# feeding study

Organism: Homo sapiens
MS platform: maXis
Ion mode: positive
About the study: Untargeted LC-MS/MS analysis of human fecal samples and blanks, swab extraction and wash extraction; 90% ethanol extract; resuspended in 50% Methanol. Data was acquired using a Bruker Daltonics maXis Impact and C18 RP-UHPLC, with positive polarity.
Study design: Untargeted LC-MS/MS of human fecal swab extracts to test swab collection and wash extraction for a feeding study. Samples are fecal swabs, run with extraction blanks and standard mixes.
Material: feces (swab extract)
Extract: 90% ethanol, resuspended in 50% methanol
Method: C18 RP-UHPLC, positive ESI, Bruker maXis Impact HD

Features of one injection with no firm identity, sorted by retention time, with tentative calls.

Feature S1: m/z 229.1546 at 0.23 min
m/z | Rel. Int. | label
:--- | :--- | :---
229.155 | 748 | C11H21N2O3+ precursor
170.081 | 40 | 
143.089 | 51 | 
142.086 | 999 | C7H12NO2+
126.092 | 22 | 
124.076 | 45 | C7H10NO+
116.071 | 34 | 
114.091 | 50 | C6H12NO+
114.056 | 90 | C5H8NO2+
100.076 | 79 | C5H10NO+
96.081 | 71 | C6H10N+
70.066 | 154 | C4H8N+
Which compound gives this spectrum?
[M]+ of C11H21N2O3; best candidate, uncertain: Tmap, CC(C(=O)N1CCCC1C(=O)[O-])[N+](C)(C)C.
Candidates, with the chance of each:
- Tmap, CC(C(=O)N1CCCC1C(=O)[O-])[N+](C)(C)C as [M]+: 68%
- C[N+](C)(C)CCC(=O)N1CCCC1C(=O)O as [M]+ (in silico): 3%
- none of these: 29%

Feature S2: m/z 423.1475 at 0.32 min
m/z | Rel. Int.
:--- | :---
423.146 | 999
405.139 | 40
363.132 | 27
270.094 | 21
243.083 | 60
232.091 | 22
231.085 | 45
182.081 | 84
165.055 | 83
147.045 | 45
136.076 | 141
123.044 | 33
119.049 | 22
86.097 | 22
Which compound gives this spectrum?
Precursor loses H2O to 405.139, C6H12O6 to 243.083. Low-mass fragments fit 86.097 C5H12N+. Candidate ion formulas, none certain: C22H23N4O3S+ 0.09. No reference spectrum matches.

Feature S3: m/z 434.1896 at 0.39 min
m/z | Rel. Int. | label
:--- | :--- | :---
434.189 | 999 | C17H32N5O4S2+ precursor
417.166 | 87 | C17H29N4O4S2+
416.180 | 114 | C17H30N5O3S2+
392.183 | 180 | C15H30N5O3S2+
323.158 | 299 | C12H27N4O2S2+
306.132 | 162 | C12H24N3O2S2+
257.196 | 151 | 
215.086 | 86 | 
201.070 | 279 | 
183.113 | 103 | C9H15N2O2+
170.101 | 96 | 
169.098 | 559 | C8H13N2O2+
159.059 | 113 | C6H11N2OS+
127.087 | 276 | C6H11N2O+
What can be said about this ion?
Likely formula C17H31N5O4S2 ([M+H]+, ion C17H32N5O4S2+).

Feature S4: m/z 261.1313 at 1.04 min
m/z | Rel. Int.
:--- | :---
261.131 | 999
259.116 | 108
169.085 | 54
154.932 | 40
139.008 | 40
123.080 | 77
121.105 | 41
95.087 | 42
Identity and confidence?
Tentative composition C10H22NaO6+. This ion alone may not settle the call.

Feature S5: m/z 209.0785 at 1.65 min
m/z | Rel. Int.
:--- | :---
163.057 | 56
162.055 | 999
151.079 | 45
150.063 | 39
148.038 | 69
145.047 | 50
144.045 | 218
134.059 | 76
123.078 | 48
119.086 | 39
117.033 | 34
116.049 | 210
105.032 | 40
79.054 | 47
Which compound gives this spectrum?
No confident formula. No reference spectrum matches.

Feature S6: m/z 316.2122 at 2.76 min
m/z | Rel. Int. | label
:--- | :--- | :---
316.210 | 126 | C16H30NO5+ precursor
259.128 | 63 | 
184.168 | 59 | 
149.061 | 83 | C9H9O2+
128.107 | 170 | C7H14NO+
123.117 | 434 | C9H15+
123.080 | 96 | 
115.039 | 127 | C5H7O3+
105.032 | 52 | C7H5O+
103.094 | 75 | 
102.092 | 999 | C5H12NO+
95.086 | 55 | C7H11+
84.081 | 114 | C5H10N+
81.070 | 81 | C6H9+
Best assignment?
Likely formula C16H29NO5 ([M+H]+, ion C16H30NO5+). Likely class: Fatty Acyls.
Candidates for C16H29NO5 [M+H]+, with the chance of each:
- COC(=O)CCC(=O)OCCN1C(C)(C)CC(O)CC1(C)C: 11%
- CC1(C)CC(OC(=O)CCCC(=O)O)CC(C)(C)N1CCO (in silico): 3%
- COC(=O)CCC(=O)OC1CC(C)(C)N(CCO)C(C)(C)C1 (in silico): 3%
- none of these: 83%

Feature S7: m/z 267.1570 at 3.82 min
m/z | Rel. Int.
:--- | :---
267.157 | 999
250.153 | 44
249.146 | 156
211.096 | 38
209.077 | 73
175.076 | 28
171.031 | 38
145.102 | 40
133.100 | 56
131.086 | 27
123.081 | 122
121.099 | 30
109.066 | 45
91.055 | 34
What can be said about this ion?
Tentative composition C15H23O4+. A better scan would help confirm this.

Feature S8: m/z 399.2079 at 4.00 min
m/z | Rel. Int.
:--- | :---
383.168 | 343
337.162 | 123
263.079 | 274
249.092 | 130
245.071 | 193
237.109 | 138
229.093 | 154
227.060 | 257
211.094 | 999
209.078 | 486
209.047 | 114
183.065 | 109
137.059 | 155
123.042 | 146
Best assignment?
No confident formula. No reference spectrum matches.

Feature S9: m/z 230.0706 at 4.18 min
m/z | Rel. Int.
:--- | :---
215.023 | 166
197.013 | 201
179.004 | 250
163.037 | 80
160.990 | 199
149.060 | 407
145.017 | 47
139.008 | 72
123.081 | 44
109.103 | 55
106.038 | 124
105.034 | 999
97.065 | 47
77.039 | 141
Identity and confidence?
Low-mass fragments fit 77.039 C6H5+. No confident formula. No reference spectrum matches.

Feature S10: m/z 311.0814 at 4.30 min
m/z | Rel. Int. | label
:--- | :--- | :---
311.080 | 187 | C12H15N4O4S+ precursor
245.104 | 113 | C12H13N4O2+
230.079 | 38 | 
218.024 | 90 | C6H8N3O4S+ (*S(=O)(=O)Nc1cc(OC)nc(OC)n1)
173.058 | 72 | 
157.080 | 60 | 
156.077 | 999 | C6H10N3O2+ (*Nc1cc(OC)nc(OC)n1)
156.012 | 399 | C6H6NO2S+ (*S(=O)(=O)c1ccc(N)cc1)
155.069 | 65 | 
154.062 | 95 | C6H8N3O2+ (*Nc1cc(OC)nc(OC)n1)
141.054 | 46 | 
127.050 | 25 | 
108.045 | 343 | C6H6NO+
92.050 | 140 | C6H6N+ (*c1ccc(N)cc1)
Annotation?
[M+H]+ of C12H14N4O4S, probably Sulfadimethoxine, COc1cc(NS(=O)(=O)c2ccc(N)cc2)nc(OC)n1. Likely class: Benzene and substituted derivatives.
Candidates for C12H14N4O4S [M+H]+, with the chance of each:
- Sulfadimethoxine, COc1cc(NS(=O)(=O)c2ccc(N)cc2)nc(OC)n1: 79%
- sulphamoprine, COc1cc(OC)nc(NS(=O)(=O)c2ccc(N)cc2)n1: 9%
- Sulfadoxine, COc1ncnc(NS(=O)(=O)c2ccc(N)cc2)c1OC: 5%
- none of these: 7%

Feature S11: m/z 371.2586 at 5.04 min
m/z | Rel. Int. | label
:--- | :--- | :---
371.258 | 358 | C24H35O3+ precursor
369.224 | 504 | 
355.264 | 999 | 
353.247 | 875 | C24H33O2+
335.237 | 554 | C24H31O+
213.163 | 531 | C16H21+
211.147 | 461 | C16H19+
199.148 | 372 | C15H19+
183.118 | 343 | C14H15+
171.116 | 428 | C13H15+
159.117 | 572 | C12H15+
147.117 | 346 | C11H15+
145.101 | 450 | C11H13+
107.086 | 340 | C8H11+
Best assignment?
The ion is C24H35O3+. Likely class: Steroids and steroid derivatives.

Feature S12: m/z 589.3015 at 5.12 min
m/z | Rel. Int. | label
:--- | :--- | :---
589.301 | 294 | 
467.235 | 75 | 
466.230 | 323 | 
465.225 | 731 | C28H33O6+
464.218 | 999 | 
421.238 | 200 | 
406.212 | 141 | C24H28N3O3+
405.207 | 76 | C26H29O4+
392.197 | 157 | C23H26N3O3+
349.208 | 73 | C14H29N4O6+
348.208 | 193 | C22H26N3O+
346.189 | 84 | 
197.080 | 75 | 
123.041 | 78 | 
Annotation?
Likely formula C33H40N4O6 ([M+H]+, ion C33H41N4O6+). Likely class: Tetrapyrroles and derivatives.
Candidates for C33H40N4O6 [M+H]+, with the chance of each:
- CC=C1C(=CC2=NC(=Cc3[nH]c(CC4NC(=O)C(CC)=C4C)c(C)c3CCC(=O)O)C(CCC(=O)O)=C2C)NC(=O)C1C (in silico): 13%
- none of these: 87%

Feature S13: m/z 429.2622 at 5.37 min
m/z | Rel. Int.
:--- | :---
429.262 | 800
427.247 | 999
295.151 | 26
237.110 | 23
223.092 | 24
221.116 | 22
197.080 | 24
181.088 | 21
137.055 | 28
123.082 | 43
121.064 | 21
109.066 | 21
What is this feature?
The ion is C24H38NaO5+. A better scan would help confirm this.

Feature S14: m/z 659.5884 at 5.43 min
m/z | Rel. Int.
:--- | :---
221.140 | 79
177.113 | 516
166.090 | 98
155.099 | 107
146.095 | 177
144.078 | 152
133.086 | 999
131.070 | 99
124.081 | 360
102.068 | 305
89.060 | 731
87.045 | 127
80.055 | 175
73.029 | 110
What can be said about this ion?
Low-mass fragments fit 89.060 C4H9O2+, 87.045 C4H7O2+, 73.029 C3H5O2+. No confident formula. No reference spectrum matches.

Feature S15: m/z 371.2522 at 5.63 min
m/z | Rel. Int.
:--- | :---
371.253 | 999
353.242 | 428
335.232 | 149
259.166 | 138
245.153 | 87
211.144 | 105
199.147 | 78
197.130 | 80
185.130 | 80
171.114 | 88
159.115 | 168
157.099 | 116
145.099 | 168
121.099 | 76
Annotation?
Precursor loses H2O to 353.242, 2 H2O to 335.232. No confident formula. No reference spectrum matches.

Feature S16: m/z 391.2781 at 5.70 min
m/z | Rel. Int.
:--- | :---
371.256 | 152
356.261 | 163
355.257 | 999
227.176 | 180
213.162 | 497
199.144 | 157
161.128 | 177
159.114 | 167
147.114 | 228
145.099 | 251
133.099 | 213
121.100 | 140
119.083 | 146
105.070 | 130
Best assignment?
Precursor loses 2 H2O to 355.257. Candidate ion formulas, none certain: C19H39N2O6+ 0.11. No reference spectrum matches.

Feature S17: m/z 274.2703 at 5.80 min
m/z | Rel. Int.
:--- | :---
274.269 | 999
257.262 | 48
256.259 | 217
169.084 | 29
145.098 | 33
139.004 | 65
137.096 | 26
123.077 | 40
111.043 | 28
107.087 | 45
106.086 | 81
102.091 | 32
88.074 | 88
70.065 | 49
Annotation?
Precursor loses H2O to 256.259. Low-mass fragments fit 70.065 C4H8N+. No confident formula. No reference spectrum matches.

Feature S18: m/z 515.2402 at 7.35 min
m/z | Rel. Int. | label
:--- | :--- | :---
295.146 | 553 | 
267.121 | 649 | 
255.118 | 454 | 
253.138 | 551 | C9H21N2O6+
237.109 | 597 | 
209.076 | 999 | 
197.076 | 628 | 
193.081 | 617 | 
181.083 | 862 | 
179.105 | 572 | 
137.057 | 761 | 
123.078 | 442 | 
123.042 | 879 | 
109.065 | 446 | C7H9O+
Identity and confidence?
Tentative composition C21H35N6O9+. This spectrum alone may not be enough to confirm it.

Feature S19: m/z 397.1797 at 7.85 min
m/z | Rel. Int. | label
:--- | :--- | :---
397.175 | 215 | 
237.107 | 523 | 
235.089 | 204 | 
223.091 | 366 | 
209.077 | 999 | 
163.073 | 244 | C8H12NaO2+
151.146 | 239 | 
137.056 | 225 | 
123.079 | 317 | 
123.043 | 322 | 
121.102 | 289 | C9H13+
109.101 | 318 | C8H13+
97.064 | 205 | 
95.085 | 255 | 
Best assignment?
Tentative composition C18H30NaO8+. This spectrum alone may not be enough to confirm it.

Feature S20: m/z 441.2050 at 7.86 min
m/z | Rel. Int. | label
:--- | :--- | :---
439.220 | 483 | 
267.118 | 503 | C12H20NaO5+
255.114 | 432 | 
251.123 | 510 | 
237.109 | 988 | 
223.092 | 678 | 
221.112 | 450 | 
209.076 | 601 | 
197.077 | 421 | 
139.072 | 507 | C6H12NaO2+
123.079 | 546 | 
123.040 | 999 | 
121.099 | 451 | 
109.101 | 423 | C8H13+
What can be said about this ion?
Tentative composition C20H34NaO9+. A better scan would help confirm this.

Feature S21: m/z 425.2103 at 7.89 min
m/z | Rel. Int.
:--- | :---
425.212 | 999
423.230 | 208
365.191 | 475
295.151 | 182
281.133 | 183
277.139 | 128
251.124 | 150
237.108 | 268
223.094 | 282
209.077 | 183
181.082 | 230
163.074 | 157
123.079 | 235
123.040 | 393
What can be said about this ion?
Precursor loses C2H4O2 to 365.191. No confident formula. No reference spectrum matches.

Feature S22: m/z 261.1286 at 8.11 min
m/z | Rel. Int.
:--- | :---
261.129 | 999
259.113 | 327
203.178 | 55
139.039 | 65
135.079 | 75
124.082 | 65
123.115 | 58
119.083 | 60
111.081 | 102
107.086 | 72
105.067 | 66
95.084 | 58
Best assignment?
Tentative composition C19H17O+. A better scan would help confirm this.

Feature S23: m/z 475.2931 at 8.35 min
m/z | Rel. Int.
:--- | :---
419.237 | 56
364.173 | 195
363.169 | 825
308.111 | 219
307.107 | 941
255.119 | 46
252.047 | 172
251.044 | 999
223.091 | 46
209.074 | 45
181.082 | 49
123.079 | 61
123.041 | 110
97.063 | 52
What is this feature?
Tentative composition C28H44O4P+. A better scan would help confirm this.

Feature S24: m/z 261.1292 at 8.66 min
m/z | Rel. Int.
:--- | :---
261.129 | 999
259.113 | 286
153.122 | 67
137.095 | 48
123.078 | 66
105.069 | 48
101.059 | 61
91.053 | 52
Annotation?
Tentative composition C19H17O+. A better scan would help confirm this.

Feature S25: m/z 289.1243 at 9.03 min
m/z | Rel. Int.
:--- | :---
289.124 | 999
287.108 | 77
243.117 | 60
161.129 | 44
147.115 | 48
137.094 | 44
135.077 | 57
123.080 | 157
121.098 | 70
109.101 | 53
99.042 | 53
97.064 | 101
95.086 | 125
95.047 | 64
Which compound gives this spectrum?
Low-mass fragments fit 95.086 C7H11+. Candidate ion formulas, none certain: C11H22NaO7+ 0.14. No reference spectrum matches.

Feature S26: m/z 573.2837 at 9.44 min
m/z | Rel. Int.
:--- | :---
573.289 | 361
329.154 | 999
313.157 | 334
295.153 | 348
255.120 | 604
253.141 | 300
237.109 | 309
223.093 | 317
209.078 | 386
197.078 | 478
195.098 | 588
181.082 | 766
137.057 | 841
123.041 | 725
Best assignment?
No confident formula. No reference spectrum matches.

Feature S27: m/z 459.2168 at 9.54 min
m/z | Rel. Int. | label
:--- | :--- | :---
457.243 | 247 | 
269.135 | 319 | C12H22NaO5+
255.118 | 531 | 
237.108 | 286 | 
209.078 | 272 | 
197.076 | 279 | 
183.063 | 238 | 
181.083 | 447 | 
139.074 | 321 | C6H12NaO2+
137.056 | 605 | 
123.081 | 307 | 
123.041 | 999 | 
109.102 | 237 | C8H13+
97.065 | 268 | C6H9O+
Identity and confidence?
Tentative composition C20H36NaO10+. This ion alone may not settle the call.

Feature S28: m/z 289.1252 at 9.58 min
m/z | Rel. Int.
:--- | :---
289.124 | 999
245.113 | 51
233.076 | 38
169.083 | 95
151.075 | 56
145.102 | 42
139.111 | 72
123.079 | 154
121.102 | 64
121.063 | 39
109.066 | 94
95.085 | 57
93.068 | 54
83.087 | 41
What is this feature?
Low-mass fragments fit 145.102 C11H13+, 121.102 C9H13+, 83.087 C6H11+. Candidate ion formulas, none certain: C11H22NaO7+ 0.15. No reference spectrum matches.

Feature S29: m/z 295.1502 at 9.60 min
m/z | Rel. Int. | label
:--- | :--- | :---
295.150 | 219 | 
293.134 | 369 | 
237.108 | 999 | 
235.129 | 184 | 
235.095 | 185 | C11H16NaO4+
195.098 | 242 | 
181.082 | 176 | 
179.066 | 774 | 
161.095 | 145 | 
133.100 | 146 | 
123.081 | 643 | 
123.040 | 374 | 
105.069 | 166 | 
95.088 | 124 | 
Annotation?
Tentative composition C14H24NaO5+. May be an in-source fragment.
